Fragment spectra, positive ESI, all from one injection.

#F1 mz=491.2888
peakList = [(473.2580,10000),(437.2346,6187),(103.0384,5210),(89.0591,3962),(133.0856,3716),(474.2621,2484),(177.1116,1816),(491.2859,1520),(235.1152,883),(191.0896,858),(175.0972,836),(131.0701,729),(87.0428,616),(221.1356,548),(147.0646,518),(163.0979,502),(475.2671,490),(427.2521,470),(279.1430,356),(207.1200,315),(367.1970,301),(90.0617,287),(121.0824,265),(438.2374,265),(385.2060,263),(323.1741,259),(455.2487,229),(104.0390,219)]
Best ion formula, uncertain: C28H44O5P+. The call may need more than this one scan. Retention time: 164 s.

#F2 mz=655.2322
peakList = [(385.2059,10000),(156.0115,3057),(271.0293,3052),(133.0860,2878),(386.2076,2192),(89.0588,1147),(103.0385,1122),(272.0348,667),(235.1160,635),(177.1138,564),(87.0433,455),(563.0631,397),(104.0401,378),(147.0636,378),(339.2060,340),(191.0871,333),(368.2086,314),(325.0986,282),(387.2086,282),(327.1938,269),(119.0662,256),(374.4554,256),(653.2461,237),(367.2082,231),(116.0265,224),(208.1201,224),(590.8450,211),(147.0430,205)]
Low-mass fragments fit 133.0860 C6H13O3+, 103.0385 C4H7O3+, 89.0588 C4H9O2+. Possible markers: 133.0860 (polyethylene glycol unit). No confident formula. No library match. Retention time: 149 s.

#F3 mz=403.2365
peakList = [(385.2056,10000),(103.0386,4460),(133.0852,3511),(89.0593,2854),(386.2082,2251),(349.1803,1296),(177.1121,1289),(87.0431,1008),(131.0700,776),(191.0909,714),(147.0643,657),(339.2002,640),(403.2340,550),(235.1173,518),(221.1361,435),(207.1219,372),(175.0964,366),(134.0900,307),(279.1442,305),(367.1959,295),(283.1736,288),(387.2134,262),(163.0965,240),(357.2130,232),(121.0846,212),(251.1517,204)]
Probably not a sample metabolite as such: magnesium adduct ion, MgC14H36N4O6Na+. Retention time: 149 s.

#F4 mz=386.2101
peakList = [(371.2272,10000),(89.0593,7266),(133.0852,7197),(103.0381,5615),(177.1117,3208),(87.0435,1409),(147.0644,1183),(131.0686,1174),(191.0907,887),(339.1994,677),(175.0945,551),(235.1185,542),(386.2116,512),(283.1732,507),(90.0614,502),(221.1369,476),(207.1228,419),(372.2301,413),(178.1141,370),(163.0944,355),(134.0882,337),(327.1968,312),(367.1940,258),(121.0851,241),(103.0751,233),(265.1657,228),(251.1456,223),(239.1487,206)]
Probably not a sample metabolite as such: magnesium adduct ion, MgC13H34N2O9+. Retention time: 149 s.

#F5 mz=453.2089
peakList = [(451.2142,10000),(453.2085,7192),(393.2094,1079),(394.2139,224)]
Ion formula C18H38KO10+; adduct and structure open. Another ion of the same compound would help confirm this. Retention time: 155 s.

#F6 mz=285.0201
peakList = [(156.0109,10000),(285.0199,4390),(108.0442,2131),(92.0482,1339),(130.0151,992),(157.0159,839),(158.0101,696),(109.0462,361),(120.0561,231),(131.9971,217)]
[M+H]+ of C10H9ClN4O2S, probably Sulfachloropyridazine, Nc1ccc(S(=O)(=O)Nc2ccc(Cl)nn2)cc1. Retention time: 165 s.
Candidates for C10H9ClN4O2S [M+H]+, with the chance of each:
0.89 Sulfachloropyridazine, Nc1ccc(S(=O)(=O)Nc2ccc(Cl)nn2)cc1
0.04 Sulfaclozine, Nc1ccc(S(=O)(=O)Nc2cncc(Cl)n2)cc1
0.07 other

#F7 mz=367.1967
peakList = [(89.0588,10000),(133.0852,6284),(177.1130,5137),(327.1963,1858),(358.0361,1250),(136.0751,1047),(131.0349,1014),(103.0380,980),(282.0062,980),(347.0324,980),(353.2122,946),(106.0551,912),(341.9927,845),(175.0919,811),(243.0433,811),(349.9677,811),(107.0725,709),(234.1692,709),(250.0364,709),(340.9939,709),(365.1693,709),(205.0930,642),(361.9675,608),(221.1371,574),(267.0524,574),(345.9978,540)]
Likely formula C16H30O9 ([M+H]+, ion C16H31O9+). This scan alone may not settle the call. Retention time: 147 s.

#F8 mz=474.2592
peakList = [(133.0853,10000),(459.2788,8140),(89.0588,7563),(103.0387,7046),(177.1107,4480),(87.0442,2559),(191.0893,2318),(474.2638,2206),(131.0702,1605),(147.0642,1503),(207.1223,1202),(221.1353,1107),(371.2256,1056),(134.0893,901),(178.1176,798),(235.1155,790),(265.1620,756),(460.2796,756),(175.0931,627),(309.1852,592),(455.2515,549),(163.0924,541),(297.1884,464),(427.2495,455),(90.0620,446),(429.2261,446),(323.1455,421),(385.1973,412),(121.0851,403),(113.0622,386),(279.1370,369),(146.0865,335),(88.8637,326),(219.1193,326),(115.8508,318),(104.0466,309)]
Low-mass fragments fit 131.0702 C6H11O3+, 103.0387 C4H7O3+, 89.0588 C4H9O2+, 87.0442 C4H7O2+. Possible markers: 89.0588 (polyethylene glycol unit). No confident formula. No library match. Retention time: 165 s.

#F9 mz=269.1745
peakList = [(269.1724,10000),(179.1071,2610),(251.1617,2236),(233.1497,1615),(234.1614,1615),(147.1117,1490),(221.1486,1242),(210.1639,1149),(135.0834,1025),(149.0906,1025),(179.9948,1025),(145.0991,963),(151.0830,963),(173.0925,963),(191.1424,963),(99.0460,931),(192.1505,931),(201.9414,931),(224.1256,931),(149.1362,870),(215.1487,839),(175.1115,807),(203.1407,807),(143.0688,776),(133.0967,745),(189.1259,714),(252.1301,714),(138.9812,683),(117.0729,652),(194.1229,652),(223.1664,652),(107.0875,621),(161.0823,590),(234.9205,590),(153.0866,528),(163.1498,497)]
Peaks explained: 251.1617 C15H23O3+, 191.1424 C13H19O+, 189.1259 C13H17O+, 179.1071 C11H15O2+, 175.1115 C12H15O+, 143.0688 C7H11O3+. Best ion formula, uncertain: C15H25O4+. Retention time: 145 s.

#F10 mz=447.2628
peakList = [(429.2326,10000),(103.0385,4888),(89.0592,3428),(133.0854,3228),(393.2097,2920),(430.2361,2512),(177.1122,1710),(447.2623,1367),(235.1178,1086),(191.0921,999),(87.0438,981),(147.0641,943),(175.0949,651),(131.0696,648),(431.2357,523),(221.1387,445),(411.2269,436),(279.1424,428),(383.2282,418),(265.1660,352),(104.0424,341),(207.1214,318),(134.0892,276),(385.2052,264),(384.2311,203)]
Low-mass fragments fit 103.0385 C4H7O3+, 89.0592 C4H9O2+, 87.0438 C4H7O2+. Possible markers: 89.0592 (polyethylene glycol unit). No confident formula. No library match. Retention time: 157 s.

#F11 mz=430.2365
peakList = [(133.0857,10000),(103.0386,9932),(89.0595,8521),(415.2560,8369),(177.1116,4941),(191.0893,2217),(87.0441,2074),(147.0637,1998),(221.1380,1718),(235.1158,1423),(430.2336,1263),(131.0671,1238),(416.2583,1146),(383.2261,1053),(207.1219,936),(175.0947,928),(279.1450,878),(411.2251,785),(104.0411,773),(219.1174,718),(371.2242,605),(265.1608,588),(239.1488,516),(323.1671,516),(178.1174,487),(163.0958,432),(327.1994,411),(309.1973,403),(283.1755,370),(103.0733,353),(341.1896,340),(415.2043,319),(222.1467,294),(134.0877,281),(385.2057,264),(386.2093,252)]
Low-mass fragments fit 133.0857 C6H13O3+, 103.0386 C4H7O3+, 89.0595 C4H9O2+, 87.0441 C4H7O2+. Possible markers: 133.0857 (polyethylene glycol unit), 89.0595 (polyethylene glycol unit). No confident formula. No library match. Retention time: 158 s.

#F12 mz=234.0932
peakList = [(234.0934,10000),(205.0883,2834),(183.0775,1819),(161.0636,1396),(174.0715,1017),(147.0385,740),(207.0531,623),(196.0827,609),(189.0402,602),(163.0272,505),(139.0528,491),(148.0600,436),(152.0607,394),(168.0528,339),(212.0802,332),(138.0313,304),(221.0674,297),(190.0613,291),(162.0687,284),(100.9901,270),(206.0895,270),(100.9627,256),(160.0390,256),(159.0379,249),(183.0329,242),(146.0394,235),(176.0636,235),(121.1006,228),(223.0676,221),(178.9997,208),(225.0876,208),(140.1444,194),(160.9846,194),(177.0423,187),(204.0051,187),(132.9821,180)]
Precursor loses C2H4O2 to 174.0715. Low-mass fragments fit 121.1006 C9H13+. No confident formula. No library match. Retention time: 157 s.

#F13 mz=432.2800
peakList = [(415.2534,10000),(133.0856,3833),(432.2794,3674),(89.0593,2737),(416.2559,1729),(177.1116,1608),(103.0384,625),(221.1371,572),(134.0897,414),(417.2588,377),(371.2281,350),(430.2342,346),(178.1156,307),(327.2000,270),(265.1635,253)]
Precursor loses NH3 to 415.2534. Fragments: 415.2534 C18H39O10+, 133.0856 C6H13O3+. [M+NH4]+ of C18H38O10, probably Nonaethylene glycol, OCCOCCOCCOCCOCCOCCOCCOCCOCCO. Retention time: 157 s.
Candidates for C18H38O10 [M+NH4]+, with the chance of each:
0.87 Nonaethylene glycol, OCCOCCOCCOCCOCCOCCOCCOCCOCCO
0.13 other

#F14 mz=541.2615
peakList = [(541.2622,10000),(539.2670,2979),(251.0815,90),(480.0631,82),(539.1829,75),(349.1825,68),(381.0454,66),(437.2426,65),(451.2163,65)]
Best ion formula, uncertain: C22H46KO12+. Another ion of the same compound would help confirm this. Retention time: 166 s.

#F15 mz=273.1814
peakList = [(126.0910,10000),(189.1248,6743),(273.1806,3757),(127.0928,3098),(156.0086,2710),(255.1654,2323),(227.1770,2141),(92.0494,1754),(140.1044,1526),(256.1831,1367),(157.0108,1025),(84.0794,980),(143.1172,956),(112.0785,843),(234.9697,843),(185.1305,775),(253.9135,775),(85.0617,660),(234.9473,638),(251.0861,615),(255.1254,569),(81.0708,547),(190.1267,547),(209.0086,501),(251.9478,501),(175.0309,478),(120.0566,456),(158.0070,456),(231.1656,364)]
Main product ions: 143.1172 C7H15N2O+, 126.0910 C7H12NO+, 92.0494 C6H6N+. Best ion formula, uncertain: C13H25N2O4+. Retention time: 146 s.

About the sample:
Source: Homo sapiens
MS platform: maXis impact HD
Study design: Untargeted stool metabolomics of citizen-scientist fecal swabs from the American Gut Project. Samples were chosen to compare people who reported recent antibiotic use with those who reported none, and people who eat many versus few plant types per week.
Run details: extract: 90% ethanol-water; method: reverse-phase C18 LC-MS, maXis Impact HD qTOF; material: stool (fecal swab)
Dataset: American Gut Phase 1 - Metabolomics
Accession: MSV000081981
